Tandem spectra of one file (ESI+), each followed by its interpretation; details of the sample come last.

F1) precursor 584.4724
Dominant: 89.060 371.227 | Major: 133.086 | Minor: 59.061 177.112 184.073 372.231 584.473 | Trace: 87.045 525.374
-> Tentatively CCCCCCCCCCCCCCOCCOCCOCCOCCOCCOCCOCCOCCO or a related isomer (C30H62O9, [M+NH4]+). Likely class: Organooxygen compounds. Observed at 2.0 min.
Chance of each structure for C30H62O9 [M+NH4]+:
CCCCCCCCCCCCCCOCCOCCOCCOCCOCCOCCOCCOCCO: 57%
none of these: 43%
Peak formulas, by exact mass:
87.045: C4H7O2+
89.060: C4H9O2+
133.086: C6H13O3+
177.112: C8H17O4+
371.227: C16H35O9+
584.473: C30H66NO9+ precursor

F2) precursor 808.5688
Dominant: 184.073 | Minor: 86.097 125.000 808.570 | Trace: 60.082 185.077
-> Tentatively CCCCCCCCCCCCCCCC(=O)OCC(COP(=O)([O-])OCC[N+](C)(C)C)OC(=O)CCCCCCCC1OOC(CCCCCCCC)O1 or a related isomer (C42H82NO11P, [M+H]+). Observed at 2.0 min.
Peak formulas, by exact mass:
86.097: C5H12N+
125.000: C2H6O4P+
808.570: C42H83NO11P+ precursor

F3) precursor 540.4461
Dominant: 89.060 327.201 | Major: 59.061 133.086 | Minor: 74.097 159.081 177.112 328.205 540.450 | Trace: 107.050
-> Tentatively CCCCCCCCCCCCCCOCCOCCOCCOCCOCCOCCOCCO or a related isomer (C28H58O8, [M+NH4]+). Likely class: Organooxygen compounds. Observed at 2.0 min.
Chance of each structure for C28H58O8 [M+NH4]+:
CCCCCCCCCCCCCCOCCOCCOCCOCCOCCOCCOCCO: 59%
none of these: 41%
Peak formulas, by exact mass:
159.081: C11H11O+
327.201: C14H31O8+
540.450: C28H62NO8+ precursor

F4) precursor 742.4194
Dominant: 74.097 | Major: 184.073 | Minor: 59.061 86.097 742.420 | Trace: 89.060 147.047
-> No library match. No confident formula. Fragments with one fitting formula: 86.097 C5H12N+, 74.097 C4H12N+, 59.061 C2H7N2+. Observed at 2.0 min.

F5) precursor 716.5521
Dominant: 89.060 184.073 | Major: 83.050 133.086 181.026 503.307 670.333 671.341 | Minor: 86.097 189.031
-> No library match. No confident formula. Fragments with one fitting formula: 89.060 C4H9O2+, 86.097 C5H12N+. Observed at 2.0 min.

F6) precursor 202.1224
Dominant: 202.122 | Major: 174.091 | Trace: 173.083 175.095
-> [M+H]+ of C13H15NO; best candidate, uncertain: 6-ethoxy-2,4-dimethylquinoline, CCOc1ccc2nc(C)cc(C)c2c1. Observed at 2.0 min.
Chance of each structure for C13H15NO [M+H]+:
6-ethoxy-2,4-dimethylquinoline, CCOc1ccc2nc(C)cc(C)c2c1: 66%
none of these: 34%
Peak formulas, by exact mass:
174.091: C11H12NO+ (C2H4 lost)
202.122: C13H16NO+ precursor

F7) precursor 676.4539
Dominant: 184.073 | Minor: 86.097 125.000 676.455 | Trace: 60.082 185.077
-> Tentative composition C35H67NO9P+. Observed at 2.0 min.
Peak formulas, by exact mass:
86.097: C5H12N+
125.000: C2H6O4P+
676.455: C35H67NO9P+ precursor

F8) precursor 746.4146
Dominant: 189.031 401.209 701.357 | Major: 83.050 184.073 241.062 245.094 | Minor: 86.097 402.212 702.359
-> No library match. No confident formula. Precursor loses C2H7N to 701.357. Fragments with one fitting formula: 86.097 C5H12N+. Observed at 2.0 min.

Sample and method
Sample origin: Homo sapiens
Sample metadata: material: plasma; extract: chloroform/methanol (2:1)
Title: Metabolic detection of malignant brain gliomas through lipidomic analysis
